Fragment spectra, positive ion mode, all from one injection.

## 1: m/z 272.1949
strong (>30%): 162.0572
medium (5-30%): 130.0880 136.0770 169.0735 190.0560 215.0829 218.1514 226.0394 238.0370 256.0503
No confident formula. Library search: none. It comes off at 2.9 min.

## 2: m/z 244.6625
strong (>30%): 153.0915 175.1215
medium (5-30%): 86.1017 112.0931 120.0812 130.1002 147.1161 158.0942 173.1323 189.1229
No confident formula. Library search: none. It comes off at 2.7 min.

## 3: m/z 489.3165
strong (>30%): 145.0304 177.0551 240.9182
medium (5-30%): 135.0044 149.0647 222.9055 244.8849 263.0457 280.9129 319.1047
Ion formula probably C29H45O6+. Some main peaks are unassigned, so the spectrum may be mixed. It comes off at 9.0 min.

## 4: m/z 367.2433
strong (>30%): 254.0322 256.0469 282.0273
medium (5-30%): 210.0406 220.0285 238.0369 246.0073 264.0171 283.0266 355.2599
No confident formula. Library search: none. It comes off at 6.1 min.

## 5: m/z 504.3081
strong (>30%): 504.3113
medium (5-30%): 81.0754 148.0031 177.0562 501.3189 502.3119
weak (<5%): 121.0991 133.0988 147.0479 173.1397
The ion is C27H47NNaO4S+. This ion alone may not settle the call. It comes off at 5.5 min.

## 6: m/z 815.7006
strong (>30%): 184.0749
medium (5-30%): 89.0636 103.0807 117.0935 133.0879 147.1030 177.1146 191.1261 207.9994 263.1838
Probably SM 42:1;O2, C47H95N2O6P, as [M+H]+. This scan alone may not settle the call. It comes off at 8.5 min.

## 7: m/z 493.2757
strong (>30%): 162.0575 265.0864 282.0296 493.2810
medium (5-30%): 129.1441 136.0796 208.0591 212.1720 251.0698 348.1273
No confident formula. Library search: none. It comes off at 2.8 min.

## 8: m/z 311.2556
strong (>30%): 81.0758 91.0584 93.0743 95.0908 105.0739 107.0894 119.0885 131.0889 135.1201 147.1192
Ion formula probably C19H35O3+. Some main peaks are unassigned, so the spectrum may be mixed. It comes off at 8.4 min.

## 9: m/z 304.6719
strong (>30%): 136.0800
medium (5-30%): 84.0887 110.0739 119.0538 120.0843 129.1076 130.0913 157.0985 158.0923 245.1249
No confident formula. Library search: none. It comes off at 2.6 min.

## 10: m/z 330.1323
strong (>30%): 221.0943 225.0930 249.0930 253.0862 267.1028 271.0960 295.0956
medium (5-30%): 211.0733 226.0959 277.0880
Ion formula probably C18H20NO5+. It comes off at 4.0 min.

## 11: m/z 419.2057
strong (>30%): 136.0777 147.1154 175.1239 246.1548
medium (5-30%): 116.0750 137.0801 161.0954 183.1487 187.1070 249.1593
No confident formula. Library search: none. It comes off at 2.7 min.

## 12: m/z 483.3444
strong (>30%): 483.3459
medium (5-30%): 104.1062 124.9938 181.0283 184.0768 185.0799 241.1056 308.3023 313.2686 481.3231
Small ions: 104.1062 C5H14NO+. No confident formula. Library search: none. It comes off at 6.8 min.

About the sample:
Organism or sample type: Mus musculus
Mass spectrometer: maXis 4G
This injection: treatment: glycocholic acid gavage; material: feces; time: time point 3; extract: methanol-water (7:3)
Title: Bile acids gavage experiment
MassIVE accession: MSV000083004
